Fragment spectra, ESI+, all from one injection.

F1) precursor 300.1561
84.0459: 15
98.0958: 10 <C6H12N+>
144.1013: 100 <C7H14NO2+ (C6H8N2O3 lost)>
152.1038: 13 <C4H14N3O3+ (C9H8O2 lost)>
153.0680: 14
187.0732: 8 <C7H11N2O4+ (C6H11NO lost)>
199.0696: 12
251.9893: 10
255.1366: 24
283.1347: 26
Interpretation: Ion formula probably C13H22N3O5+. A better scan would help confirm this. Confidence 0.81. RT 297 s.

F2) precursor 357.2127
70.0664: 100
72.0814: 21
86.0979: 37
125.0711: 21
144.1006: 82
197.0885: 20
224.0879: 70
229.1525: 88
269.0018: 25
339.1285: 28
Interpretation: Ion formula probably C16H29N4O5+. RT 297 s.

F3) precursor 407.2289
84.0463: 21
86.0984: 26
120.0823: 100 <C8H10N+>
130.0491: 49
147.0764: 64 <C5H11N2O3+>
233.1669: 55 <C14H21N2O+ (C6H10N2O4 lost)>
260.1642: 10 <C16H22NO2+ (C4H9N3O3 lost)>
261.1620: 30 <C15H21N2O2+ (C5H10N2O3 lost)>
389.1599: 9
407.2310: 39 <C20H31N4O5+ (precursor)>
Interpretation: Tentatively Phe-Leu-Gln, CC(C)CC(NC(=O)C(N)Cc1ccccc1)C(=O)NC(CCC(N)=O)C(=O)O or a related isomer (C20H30N4O5, [M+H]+). Confidence 0.53. RT 297 s.
Candidates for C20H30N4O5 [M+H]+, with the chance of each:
Phe-Leu-Gln, CC(C)CC(NC(=O)C(N)Cc1ccccc1)C(=O)NC(CCC(N)=O)C(=O)O 41%
Phe-Ile-Gln, CCC(C)C(NC(=O)C(N)Cc1ccccc1)C(=O)NC(CCC(N)=O)C(=O)O 8%
not listed 51%

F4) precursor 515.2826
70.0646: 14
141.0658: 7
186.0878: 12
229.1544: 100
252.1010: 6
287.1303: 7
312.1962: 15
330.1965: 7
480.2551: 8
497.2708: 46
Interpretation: By mass alone: 141.0658 C6H9N2O2+, 70.0646 C4H8N+. RT 297 s.

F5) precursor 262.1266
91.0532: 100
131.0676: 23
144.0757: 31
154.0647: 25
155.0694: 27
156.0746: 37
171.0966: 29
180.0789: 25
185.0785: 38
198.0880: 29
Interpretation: Ion formula probably C14H17N2O3+. The selected precursor is its M+1 isotope peak. RT 298 s.

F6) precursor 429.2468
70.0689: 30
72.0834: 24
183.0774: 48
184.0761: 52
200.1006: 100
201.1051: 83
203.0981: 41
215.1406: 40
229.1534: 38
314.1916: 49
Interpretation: No annotation. RT 298 s.

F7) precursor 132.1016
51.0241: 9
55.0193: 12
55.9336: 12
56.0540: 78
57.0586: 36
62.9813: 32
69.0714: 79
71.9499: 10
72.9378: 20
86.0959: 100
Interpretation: Composition C6H14NO2+; not identified further. A better scan would help confirm this. Some main peaks are unassigned, so the spectrum may be mixed. RT 299 s.

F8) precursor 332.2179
72.0827: 22
84.0464: 15
86.0975: 14 <C5H12N+>
101.0704: 11 <C4H9N2O+>
128.1084: 18 <C7H14NO+>
130.0491: 20 <C5H8NO3+>
147.0762: 15 <C5H11N2O3+ (C10H19NO2 lost)>
158.1171: 18 <C8H16NO2+ (C7H14N2O3 lost)>
173.1280: 100 <C8H17N2O2+ (C7H13NO3 lost)>
201.1253: 15 <C9H17N2O3+ (C6H13NO2 lost)>
Interpretation: Ion C15H30N3O5+, likely [M+H]+ of C15H29N3O5; structure open. Confidence 0.95. RT 299 s.
Candidates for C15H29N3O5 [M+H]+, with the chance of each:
Thr-Val-Leu, CC(C)CC(NC(=O)C(NC(=O)C(N)C(C)O)C(C)C)C(=O)O 21%
Thr-Val-Ile, CCC(C)C(NC(=O)C(NC(=O)C(N)C(C)O)C(C)C)C(=O)O 9%
not listed 70%

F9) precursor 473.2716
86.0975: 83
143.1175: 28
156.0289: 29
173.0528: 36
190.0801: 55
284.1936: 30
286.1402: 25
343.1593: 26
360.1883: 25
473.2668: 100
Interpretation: By mass alone: 86.0975 C5H12N+. Possible markers: 86.0975 (leucine or isoleucine immonium). RT 299 s.

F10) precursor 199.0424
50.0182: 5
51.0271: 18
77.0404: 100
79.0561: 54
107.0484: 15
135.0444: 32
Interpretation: Ion formula probably C9H11O3S+. The call may need more than this one scan. Some main peaks are unassigned, so the spectrum may be mixed. RT 300 s.

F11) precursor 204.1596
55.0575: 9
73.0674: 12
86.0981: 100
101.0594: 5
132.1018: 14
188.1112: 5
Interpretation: Ion formula probably C10H22NO3+. A better scan would help confirm this. Some main peaks are unassigned, so the spectrum may be mixed. RT 300 s.

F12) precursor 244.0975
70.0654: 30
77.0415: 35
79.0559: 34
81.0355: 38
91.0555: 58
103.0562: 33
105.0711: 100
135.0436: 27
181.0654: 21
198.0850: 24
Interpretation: Ion formula probably C14H14NO3+. This ion alone may not settle the call. RT 300 s.

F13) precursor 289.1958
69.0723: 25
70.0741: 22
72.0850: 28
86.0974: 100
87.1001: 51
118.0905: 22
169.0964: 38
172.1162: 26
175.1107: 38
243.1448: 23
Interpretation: By mass alone: 86.0974 C5H12N+. Possible markers: 86.0974 (leucine or isoleucine immonium). RT 301 s.

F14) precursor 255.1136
165.1005: 15
167.0620: 15 <C11H7N2+ (C4H8O2 lost)>
192.0657: 12
193.0775: 47 <C13H9N2+ (C2H6O2 lost)>
206.0854: 12 <C14H10N2+•>
207.0911: 17 <C14H11N2+ (CH4O2 lost)>
218.0858: 29 <C15H10N2+•>
219.0908: 95 <C15H11N2+ (2 H2O lost)>
237.1049: 98
255.1138: 100 <C15H15N2O2+ (precursor)>
Interpretation: Ion C15H15N2O2+, likely [M+H]+ of C15H14N2O2; structure open. Confidence 0.94. RT 303 s.
Candidates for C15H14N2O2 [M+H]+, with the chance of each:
3-benzo[g]quinoxalin-3-ylpropane-1,2-diol, OCC(O)Cc1cnc2cc3ccccc3cc2n1 29%
not listed 71%

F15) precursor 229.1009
70.0678: 50
84.0462: 10
98.0606: 4 <C5H8NO+ (C5H9NOS lost)>
125.0716: 61 <C6H9N2O+ (C4H8OS lost)>
153.1024: 15 <C8H13N2O+ (C2H4OS lost)>
181.0972: 100 <C9H13N2O2+ (CH4S lost)>
Interpretation: Tentatively cyclo(methionylpropyl), CSCCC1NC(=O)C2CCCN2C1=O or a related isomer (C10H16N2O2S, [M+H]+). Confidence 0.59. RT 304 s.
Candidates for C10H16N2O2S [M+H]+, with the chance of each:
cyclo(methionylpropyl), CSCCC1NC(=O)C2CCCN2C1=O 59%
not listed 41%

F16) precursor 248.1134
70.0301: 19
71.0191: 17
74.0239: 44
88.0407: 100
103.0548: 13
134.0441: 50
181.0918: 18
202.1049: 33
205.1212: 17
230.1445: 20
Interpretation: By mass alone: 88.0407 C3H6NO2+, 74.0239 C2H4NO2+, 70.0301 C3H4NO+. RT 304 s.

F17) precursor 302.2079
69.0721: 10
72.0840: 6
86.0975: 100 <C5H12N+>
157.1333: 84 <C8H17N2O+ (C6H11NO3 lost)>
185.1278: 15 <C9H17N2O2+ (C5H11NO2 lost)>
231.1670: 7
Interpretation: Tentatively Ala-Ile-Val, CCC(C)C(NC(=O)C(C)N)C(=O)NC(C(=O)O)C(C)C or a related isomer (C14H27N3O4, [M+H]+). Confidence 0.59. RT 304 s.
Candidates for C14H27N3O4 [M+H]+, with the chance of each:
Ala-Ile-Val, CCC(C)C(NC(=O)C(C)N)C(=O)NC(C(=O)O)C(C)C 59%
Ala-Leu-Val, CC(C)CC(NC(=O)C(C)N)C(=O)NC(C(=O)O)C(C)C 6%
not listed 35%

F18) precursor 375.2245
60.0479: 9
86.0973: 100 <C5H12N+>
117.0655: 11 <C4H9N2O2+>
170.0611: 15 <C11H8NO+>
212.1406: 21 <C10H18N3O2+ (C6H13NO4 lost)>
231.1675: 27
240.1355: 36 <C11H18N3O3+ (C5H13NO3 lost)>
270.9916: 13
297.0466: 20
357.2079: 18
Interpretation: Ion formula probably C16H31N4O6+. Confidence 0.51. RT 305 s.

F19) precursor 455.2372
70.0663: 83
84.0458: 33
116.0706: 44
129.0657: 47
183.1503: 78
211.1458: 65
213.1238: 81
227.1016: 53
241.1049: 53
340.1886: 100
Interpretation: Candidate ion formulas, none certain: C22H35N2O8+ (84% of fragment height). By mass alone: 129.0657 C5H9N2O2+, 116.0706 C5H10NO2+, 70.0663 C4H8N+. Possible markers: 70.0663 (proline immonium). RT 305 s.

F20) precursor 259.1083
84.0457: 26 <C4H6NO+ (C10H9NO2 lost)>
103.0559: 18
120.0801: 100 <C8H10N+ (C6H5NO3 lost)>
168.0787: 10 <C9H12O3+•>
182.0846: 31 <C12H10N2+•>
186.0905: 11 <C12H12NO+ (C2H3NO2 lost)>
193.0747: 14 <C10H11NO3+•>
211.0824: 47
227.0697: 15
241.1301: 10
Interpretation: Ion formula probably C14H15N2O3+. A better scan would help confirm this. Confidence 0.71. RT 305 s.

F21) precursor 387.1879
86.0974: 100 <C5H12N+>
126.0543: 27
132.1019: 67 <C6H14NO2+>
143.1167: 77
181.0616: 64 <C8H9N2O3+>
189.1209: 86
199.0692: 25
229.1518: 21
341.1749: 35
369.1740: 18
Interpretation: Ion C16H27N4O7+, likely [M+H]+ of C16H26N4O7; structure open. A better scan would help confirm this. Confidence 0.78. RT 306 s.

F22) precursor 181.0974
70.0674: 48
72.0818: 4 <C4H10N+ (C5H3NO2 lost)>
80.0506: 4 <C5H6N+ (C4H7NO2 lost)>
84.0473: 6
122.0970: 7 <C8H12N+ (CHNO2 lost)>
125.0717: 63 <C6H9N2O+ (C3H4O lost)>
136.1151: 4
153.0650: 3
153.1017: 14 <C8H13N2O+ (CO lost)>
181.0976: 100 <C9H13N2O2+ (precursor)>
Interpretation: Composition C9H13N2O2+; not identified further. A better scan would help confirm this. Confidence 0.95. RT 306 s.

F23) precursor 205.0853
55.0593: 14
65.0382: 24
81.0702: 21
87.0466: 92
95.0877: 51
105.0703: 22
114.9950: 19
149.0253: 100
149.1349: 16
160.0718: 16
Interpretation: By mass alone: 105.0703 C8H9+, 81.0702 C6H9+, 65.0382 C5H5+. RT 306 s.

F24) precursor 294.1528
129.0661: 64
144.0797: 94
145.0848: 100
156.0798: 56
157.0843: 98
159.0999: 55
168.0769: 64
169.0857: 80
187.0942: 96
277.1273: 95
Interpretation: Candidate ion formulas, none certain: C11H21N5NaO3+ (79% of fragment height). Mass differences fit NH3 to 277.1273. By mass alone: 129.0661 C5H9N2O2+. RT 309 s.

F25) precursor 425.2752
70.0671: 21
116.0702: 11 <C5H10NO2+>
185.1656: 9 <C10H21N2O+>
213.1237: 100 <C10H17N2O3+>
246.1097: 11 <C9H16N3O5+ (C12H21N lost)>
293.1679: 8
341.1377: 8
341.1544: 8
389.1664: 32
407.1858: 13
Interpretation: Ion C21H37N4O5+, likely [M+H]+ of C21H36N4O5; structure open. Confidence 0.74. RT 309 s.
Candidates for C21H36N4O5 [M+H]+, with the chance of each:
CC(C)CC(N)C(=O)NC(C(=O)N1CCCC1C(=O)N1CCCC1C(=O)O)C(C)C 15%
CC(C)C(N)C(=O)N(C)C(C(=O)N1CCCC1C(=O)N1CCCC1C(=O)O)C(C)C 4%
CC(C)CC(NC(=O)C(N)C(C)C)C(=O)N1CCCC1C(=O)N1CCCC1C(=O)O (in silico) 4%
CCC(C)C(NC(=O)C(N)C(C)C)C(=O)N1CCCC1C(=O)N1CCCC1C(=O)O (in silico) 3%
CCC(C)C(N)C(=O)NC(C(=O)N1CCCC1C(=O)N1CCCC1C(=O)O)C(C)C (in silico) 3%
not listed 71%

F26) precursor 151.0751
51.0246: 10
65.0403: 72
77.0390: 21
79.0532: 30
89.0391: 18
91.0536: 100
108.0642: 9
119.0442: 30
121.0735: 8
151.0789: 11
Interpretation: Composition C9H11O2+; not identified further. RT 310 s.

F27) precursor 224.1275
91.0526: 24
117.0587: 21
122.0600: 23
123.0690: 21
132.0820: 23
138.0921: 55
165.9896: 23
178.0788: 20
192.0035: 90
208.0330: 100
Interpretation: Ion formula probably C12H18NO3+. Some main peaks are unassigned, so the spectrum may be mixed. RT 310 s.

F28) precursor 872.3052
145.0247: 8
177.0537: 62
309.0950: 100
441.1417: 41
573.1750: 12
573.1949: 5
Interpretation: Ion C35H54NO24+, likely [M+NH4]+ of C35H50O24; structure open. RT 310 s.

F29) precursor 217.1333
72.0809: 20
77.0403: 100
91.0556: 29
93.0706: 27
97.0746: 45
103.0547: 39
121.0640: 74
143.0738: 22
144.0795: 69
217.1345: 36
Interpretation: Ion formula probably C13H17N2O+. The call may need more than this one scan. RT 311 s.

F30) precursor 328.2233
55.0574: 11
70.0678: 52
72.0830: 77
86.0977: 96 <C5H12N+>
98.9904: 6
116.0711: 99 <C5H10NO2+>
185.1659: 100 <C10H21N2O+ (C6H9NO3 lost)>
213.1591: 34 <C11H21N2O2+ (C5H9NO2 lost)>
229.1560: 25 <C11H21N2O3+ (C5H9NO lost)>
234.0962: 5
Interpretation: Ion formula probably C16H30N3O4+. The call may need more than this one scan. Confidence 0.57. RT 311 s.

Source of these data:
Source given for the study: vinegar
Mass spectrometer: Agilent 5977B,  TripleTOF5600
Material: commercial vinegar
Study: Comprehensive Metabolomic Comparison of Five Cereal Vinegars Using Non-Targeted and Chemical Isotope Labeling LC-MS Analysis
